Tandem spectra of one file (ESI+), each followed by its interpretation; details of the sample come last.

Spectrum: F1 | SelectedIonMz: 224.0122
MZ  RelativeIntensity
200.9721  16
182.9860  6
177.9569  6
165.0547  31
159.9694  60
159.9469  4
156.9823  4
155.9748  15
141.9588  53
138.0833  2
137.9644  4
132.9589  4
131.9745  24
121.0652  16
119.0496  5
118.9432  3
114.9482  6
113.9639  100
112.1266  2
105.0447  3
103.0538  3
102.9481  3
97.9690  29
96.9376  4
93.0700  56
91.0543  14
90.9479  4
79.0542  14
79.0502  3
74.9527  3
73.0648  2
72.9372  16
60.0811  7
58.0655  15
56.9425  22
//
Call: Reads as inorganic or metal-containing ion. Retention 515 s.

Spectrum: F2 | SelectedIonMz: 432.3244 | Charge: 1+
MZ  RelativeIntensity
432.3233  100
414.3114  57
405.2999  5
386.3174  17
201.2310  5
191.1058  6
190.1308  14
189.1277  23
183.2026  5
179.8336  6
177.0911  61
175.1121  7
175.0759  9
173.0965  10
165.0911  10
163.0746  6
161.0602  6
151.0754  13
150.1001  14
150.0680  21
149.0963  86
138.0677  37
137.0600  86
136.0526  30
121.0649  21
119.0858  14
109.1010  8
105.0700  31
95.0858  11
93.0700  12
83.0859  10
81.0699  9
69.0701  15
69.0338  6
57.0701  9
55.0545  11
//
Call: Losses from the precursor: CH2O2 to 386.3174. Fragments with one fitting formula: 149.0963 C10H13O+, 121.0649 C8H9O+, 119.0858 C9H11+, 109.1010 C8H13+, 105.0700 C8H9+, 95.0858 C7H11+, 93.0700 C7H9+, 83.0859 C6H11+, 81.0699 C6H9+, 69.0701 C5H9+, 69.0338 C4H5O+, 57.0701 C4H9+, 55.0545 C4H7+. Formula candidates: C23H47NO4P+, score 0.49. Retention 521 s.

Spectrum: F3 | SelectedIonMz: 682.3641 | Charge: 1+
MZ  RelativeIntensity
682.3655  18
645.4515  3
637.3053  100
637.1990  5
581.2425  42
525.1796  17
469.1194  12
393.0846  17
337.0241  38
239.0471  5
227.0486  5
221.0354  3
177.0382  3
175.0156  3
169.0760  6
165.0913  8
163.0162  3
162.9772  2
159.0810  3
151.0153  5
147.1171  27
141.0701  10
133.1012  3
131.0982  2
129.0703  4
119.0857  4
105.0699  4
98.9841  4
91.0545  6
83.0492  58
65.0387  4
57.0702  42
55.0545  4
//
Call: Losses from the precursor: C2H7N to 637.3053. Fragments with one fitting formula: 147.1171 C11H15+, 141.0701 C11H9+, 91.0545 C7H7+, 83.0492 C5H7O+, 57.0702 C4H9+. Retention 518 s.

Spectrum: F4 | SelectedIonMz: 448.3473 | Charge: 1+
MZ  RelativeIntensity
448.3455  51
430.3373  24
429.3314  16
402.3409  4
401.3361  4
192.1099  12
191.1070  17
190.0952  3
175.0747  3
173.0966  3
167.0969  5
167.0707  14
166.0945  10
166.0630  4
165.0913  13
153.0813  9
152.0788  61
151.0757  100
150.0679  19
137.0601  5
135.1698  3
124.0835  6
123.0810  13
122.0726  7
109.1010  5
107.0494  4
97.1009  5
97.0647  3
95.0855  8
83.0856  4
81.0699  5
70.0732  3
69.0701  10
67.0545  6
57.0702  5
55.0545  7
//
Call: Losses from the precursor: H2O to 430.3373. Fragments with one fitting formula: 167.0707 C9H11O3+, 151.0757 C9H11O2+, 123.0810 C8H11O+, 97.1009 C7H13+, 95.0855 C7H11+, 69.0701 C5H9+, 67.0545 C5H7+, 55.0545 C4H7+. Retention 534 s.

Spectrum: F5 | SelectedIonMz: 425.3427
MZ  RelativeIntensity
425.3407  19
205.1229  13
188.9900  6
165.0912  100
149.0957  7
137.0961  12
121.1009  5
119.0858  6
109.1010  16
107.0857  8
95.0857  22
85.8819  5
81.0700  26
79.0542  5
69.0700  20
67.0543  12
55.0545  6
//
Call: [M+H]+ of C29H44O2; a weak lead is alpha-Tocotrienol, CC(C)=CCCC(C)=CCCC(C)=CCCC1(C)CCc2c(C)c(O)c(C)c(C)c2O1 or something close to it. Class: Prenol lipids. Retention 524 s.
Candidates for C29H44O2 [M+H]+, with the chance of each: 0.37 alpha-Tocotrienol, CC(C)=CCCC(C)=CCCC(C)=CCCC1(C)CCc2c(C)c(O)c(C)c(C)c2O1; 0.03 C=CC(=C(C)CCC=C(C)CCCC(C)C)C1(C)CCc2c(C)c(O)c(C)c(C)c2O1; 0.60 none of these
Peak formulas, by exact mass: 55.0545 C4H7+; 67.0543 C5H7+; 69.0700 C5H9+; 79.0542 C6H7+; 81.0700 C6H9+; 95.0857 C7H11+; 107.0857 C8H11+; 109.1010 C8H13+; 119.0858 C9H11+; 121.1009 C9H13+; 137.0961 C9H13O+; 149.0957 C10H13O+; 165.0912 C10H13O2+; 205.1229 C13H17O2+; 425.3407 precursor

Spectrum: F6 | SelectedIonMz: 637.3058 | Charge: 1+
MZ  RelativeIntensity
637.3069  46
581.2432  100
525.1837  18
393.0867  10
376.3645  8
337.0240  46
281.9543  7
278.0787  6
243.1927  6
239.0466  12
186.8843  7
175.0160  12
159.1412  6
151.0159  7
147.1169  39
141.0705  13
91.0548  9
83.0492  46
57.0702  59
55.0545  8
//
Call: Ion formula probably C33H51O8P2+. Retention 519 s.
Candidates for C33H50O8P2 [M+H]+, with the chance of each: 0.49 CC(C)(C)c1ccc(OP2(=O)OCC3(CO2)COP(=O)(Oc2ccc(C(C)(C)C)cc2C(C)(C)C)OC3)c(C(C)(C)C)c1; 0.51 none of these
Peak formulas, by exact mass: 55.0545 C4H7+; 57.0702 C4H9+; 83.0492 C5H7O+; 91.0548 C7H7+; 141.0705 C11H9+; 147.1169 C11H15+; 151.0159 C4H8O4P+; 175.0160 C6H8O4P+; 239.0466 C11H12O4P+; 337.0240 C11H15O8P2+; 393.0867 C15H23O8P2+; 581.2432 C29H43O8P2+ loss of C4H8; 637.3069 precursor

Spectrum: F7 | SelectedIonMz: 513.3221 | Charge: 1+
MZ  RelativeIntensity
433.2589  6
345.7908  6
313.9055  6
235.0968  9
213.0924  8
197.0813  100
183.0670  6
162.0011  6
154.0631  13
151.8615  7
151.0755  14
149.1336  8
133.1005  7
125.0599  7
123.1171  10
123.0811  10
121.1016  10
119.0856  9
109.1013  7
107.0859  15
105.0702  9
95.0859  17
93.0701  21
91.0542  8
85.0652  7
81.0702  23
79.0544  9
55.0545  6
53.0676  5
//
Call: Ion formula probably C31H45O6+. Retention 523 s.
Peak formulas, by exact mass: 55.0545 C4H7+; 79.0544 C6H7+; 81.0702 C6H9+; 85.0652 C5H9O+; 91.0542 C7H7+; 93.0701 C7H9+; 95.0859 C7H11+; 105.0702 C8H9+; 107.0859 C8H11+; 109.1013 C8H13+; 119.0856 C9H11+; 121.1016 C9H13+; 123.0811 C8H11O+; 123.1171 C9H15+; 125.0599 C7H9O2+; 133.1005 C10H13+; 151.0755 C9H11O2+; 154.0631 C8H10O3+•; 197.0813 C10H13O4+; 235.0968 C13H15O4+; 433.2589 C25H37O6+ loss of C6H8

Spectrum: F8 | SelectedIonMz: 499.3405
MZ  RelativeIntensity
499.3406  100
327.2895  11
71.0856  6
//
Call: Ion C29H48NaO5+, likely [M+Na]+ of C29H48O5; structure open. Class: Prenol lipids. This ion alone may not settle the call. Retention 534 s.
Peak formulas, by exact mass: 71.0856 C5H11+; 327.2895 C20H39O3+ loss of C9H9NaO2; 499.3406 precursor

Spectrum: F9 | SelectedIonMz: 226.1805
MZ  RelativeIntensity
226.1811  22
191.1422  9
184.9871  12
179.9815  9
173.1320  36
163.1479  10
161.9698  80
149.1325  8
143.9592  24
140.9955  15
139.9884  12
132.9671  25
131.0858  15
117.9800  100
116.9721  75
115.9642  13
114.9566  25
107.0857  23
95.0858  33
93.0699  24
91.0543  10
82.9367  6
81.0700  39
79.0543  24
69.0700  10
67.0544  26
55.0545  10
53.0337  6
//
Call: Composition C13H24NO2+; not identified further. This scan alone may not settle the call. Some main peaks are unassigned, so the spectrum may be mixed. Retention 534 s.

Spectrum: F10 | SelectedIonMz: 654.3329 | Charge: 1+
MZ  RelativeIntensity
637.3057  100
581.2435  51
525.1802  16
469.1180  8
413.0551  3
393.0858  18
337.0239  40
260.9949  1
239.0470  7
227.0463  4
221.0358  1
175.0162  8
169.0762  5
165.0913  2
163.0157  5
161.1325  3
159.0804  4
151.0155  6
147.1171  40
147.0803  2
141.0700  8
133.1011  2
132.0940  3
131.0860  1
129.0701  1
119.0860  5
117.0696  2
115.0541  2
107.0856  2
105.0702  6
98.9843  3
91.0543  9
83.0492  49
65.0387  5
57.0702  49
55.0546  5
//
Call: Tentatively CC(C)(C)c1ccc(OP2(=O)OCC3(CO2)COP(=O)(Oc2ccc(C(C)(C)C)cc2C(C)(C)C)OC3)c(C(C)(C)C)c1 (C33H50O8P2, [M+NH4]+). Retention 519 s.
Candidates for C33H50O8P2 [M+NH4]+, with the chance of each: 0.51 CC(C)(C)c1ccc(OP2(=O)OCC3(CO2)COP(=O)(Oc2ccc(C(C)(C)C)cc2C(C)(C)C)OC3)c(C(C)(C)C)c1; 0.49 none of these
Peak formulas, by exact mass: 55.0546 C4H7+; 57.0702 C4H9+; 65.0387 C5H5+; 83.0492 C5H7O+; 91.0543 C7H7+; 105.0702 C8H9+; 119.0860 C9H11+; 141.0700 C11H9+; 147.1171 C11H15+; 151.0155 C4H8O4P+; 159.0804 C11H11O+; 163.0157 C5H8O4P+; 175.0162 C6H8O4P+; 227.0463 C10H12O4P+; 239.0470 C11H12O4P+; 337.0239 C11H15O8P2+; 393.0858 C15H23O8P2+; 469.1180 C21H27O8P2+ loss of C12H27N; 525.1802 C25H35O8P2+ loss of C8H19N; 581.2435 C29H43O8P2+ loss of C4H11N; 637.3057 C33H51O8P2+ loss of NH3

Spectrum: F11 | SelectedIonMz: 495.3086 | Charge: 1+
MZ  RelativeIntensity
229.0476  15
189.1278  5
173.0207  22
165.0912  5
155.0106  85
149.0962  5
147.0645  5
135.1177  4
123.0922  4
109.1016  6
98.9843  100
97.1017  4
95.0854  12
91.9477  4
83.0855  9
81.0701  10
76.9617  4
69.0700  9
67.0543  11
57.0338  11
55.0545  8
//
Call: Ion C24H48O8P+, likely [M+H]+ of C24H47O8P; structure open. Class: Glycerophospholipids. Retention 517 s.
Peak formulas, by exact mass: 55.0545 C4H7+; 57.0338 C3H5O+; 67.0543 C5H7+; 69.0700 C5H9+; 81.0701 C6H9+; 83.0855 C6H11+; 95.0854 C7H11+; 97.1017 C7H13+; 98.9843 H4O4P+; 109.1016 C8H13+; 135.1177 C10H15+; 147.0645 C6H11O4+; 149.0962 C10H13O+; 155.0106 C3H8O5P+; 165.0912 C10H13O2+; 173.0207 C3H10O6P+; 189.1278 C13H17O+; 229.0476 C6H14O7P+

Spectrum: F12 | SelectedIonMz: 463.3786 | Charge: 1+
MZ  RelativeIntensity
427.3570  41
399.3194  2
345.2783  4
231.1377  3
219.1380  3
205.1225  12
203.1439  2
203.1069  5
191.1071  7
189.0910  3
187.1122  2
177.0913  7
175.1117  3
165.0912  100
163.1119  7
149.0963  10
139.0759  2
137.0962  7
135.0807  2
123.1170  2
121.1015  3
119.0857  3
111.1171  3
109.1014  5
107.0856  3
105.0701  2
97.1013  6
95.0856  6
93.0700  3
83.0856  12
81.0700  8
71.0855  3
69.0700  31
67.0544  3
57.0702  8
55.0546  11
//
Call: [M+H]+ of C29H50O4; a weak lead is Cc1c(C)c2c(c(C)c1O)CCC(C)(CCCC(C)CCCC(C)(O)CCCC(C)(C)O)O2 or something close to it. Class: Prenol lipids. Retention 529 s.
Candidates for C29H50O4 [M+H]+, with the chance of each: 0.15 Cc1c(C)c2c(c(C)c1O)CCC(C)(CCCC(C)CCCC(C)(O)CCCC(C)(C)O)O2; 0.05 Cc1c(C)c2c(c(C)c1O)CCC(C)(CCCC(C)CC(O)CC(C)CCCC(C)(C)O)O2; 0.80 none of these
Peak formulas, by exact mass: 55.0546 C4H7+; 57.0702 C4H9+; 69.0700 C5H9+; 81.0700 C6H9+; 83.0856 C6H11+; 95.0856 C7H11+; 97.1013 C7H13+; 109.1014 C8H13+; 137.0962 C9H13O+; 149.0963 C10H13O+; 163.1119 C11H15O+; 165.0912 C10H13O2+; 177.0913 C11H13O2+; 191.1071 C12H15O2+; 203.1069 C13H15O2+; 205.1225 C13H17O2+; 427.3570 C29H47O2+ loss of 2 H2O

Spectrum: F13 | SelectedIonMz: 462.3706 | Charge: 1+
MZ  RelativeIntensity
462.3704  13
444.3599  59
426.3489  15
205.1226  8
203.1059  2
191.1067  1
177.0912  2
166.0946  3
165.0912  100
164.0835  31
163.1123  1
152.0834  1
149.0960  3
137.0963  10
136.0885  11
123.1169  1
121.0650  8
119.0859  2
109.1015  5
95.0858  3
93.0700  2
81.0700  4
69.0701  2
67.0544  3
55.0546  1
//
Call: Losses from the precursor: H2O to 444.3599, 2 H2O to 426.3489. Formula candidates: C25H53NO4P+, score 0.75; C27H48N3O3+, score 0.17. If right, neutral C25H52NO4P, [M+H]+. Assuming C25H53NO4P+: assigned ions: 444.3599 C25H51NO3P+, 137.0963 C9H13O+, 121.0650 C8H9O+, 109.1015 C8H13+, 81.0700 C6H9+. Retention 521 s.

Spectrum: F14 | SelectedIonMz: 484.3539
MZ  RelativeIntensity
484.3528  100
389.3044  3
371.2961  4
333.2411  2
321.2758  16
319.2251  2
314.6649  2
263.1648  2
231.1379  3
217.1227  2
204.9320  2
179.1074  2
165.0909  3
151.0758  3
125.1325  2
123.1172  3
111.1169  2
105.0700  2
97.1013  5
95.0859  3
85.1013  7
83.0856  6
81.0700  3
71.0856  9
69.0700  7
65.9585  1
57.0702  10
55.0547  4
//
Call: Ion formula probably C29H46N3O3+. Retention 521 s.
Peak formulas, by exact mass: 55.0547 C4H7+; 57.0702 C4H9+; 69.0700 C5H9+; 71.0856 C5H11+; 81.0700 C6H9+; 83.0856 C6H11+; 85.1013 C6H13+; 95.0859 C7H11+; 97.1013 C7H13+; 105.0700 C8H9+; 111.1169 C8H15+; 123.1172 C9H15+; 125.1325 C9H17+; 151.0758 C9H11O2+; 165.0909 C10H13O2+; 179.1074 C11H15O2+; 217.1227 C14H17O2+; 231.1379 C15H19O2+; 263.1648 C16H23O3+; 321.2758 C19H35N3O+•; 371.2961 C25H39O2+ loss of C4H7N3O; 389.3044 C25H41O3+ loss of C4H5N3; 484.3528 precursor

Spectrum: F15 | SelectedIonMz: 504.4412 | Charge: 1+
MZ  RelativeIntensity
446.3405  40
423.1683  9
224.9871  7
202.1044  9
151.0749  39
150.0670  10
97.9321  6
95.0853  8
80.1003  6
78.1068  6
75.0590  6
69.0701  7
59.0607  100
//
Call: Fragments with one fitting formula: 95.0853 C7H11+, 69.0701 C5H9+, 59.0607 C2H7N2+. Retention 533 s.

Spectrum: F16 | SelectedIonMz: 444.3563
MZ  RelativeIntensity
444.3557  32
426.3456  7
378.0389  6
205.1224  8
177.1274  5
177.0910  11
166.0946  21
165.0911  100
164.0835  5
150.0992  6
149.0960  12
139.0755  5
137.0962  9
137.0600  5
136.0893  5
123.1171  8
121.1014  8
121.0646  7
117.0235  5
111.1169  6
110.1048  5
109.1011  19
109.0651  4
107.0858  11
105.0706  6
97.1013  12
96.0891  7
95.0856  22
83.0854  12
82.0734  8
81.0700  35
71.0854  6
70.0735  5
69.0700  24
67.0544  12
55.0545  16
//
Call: Composition C29H47O3+; not identified further. What was isolated is the M+1 isotope of that ion. Retention 523 s.

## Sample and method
Source: Mus musculus
Acquired on: Q Exactive
Study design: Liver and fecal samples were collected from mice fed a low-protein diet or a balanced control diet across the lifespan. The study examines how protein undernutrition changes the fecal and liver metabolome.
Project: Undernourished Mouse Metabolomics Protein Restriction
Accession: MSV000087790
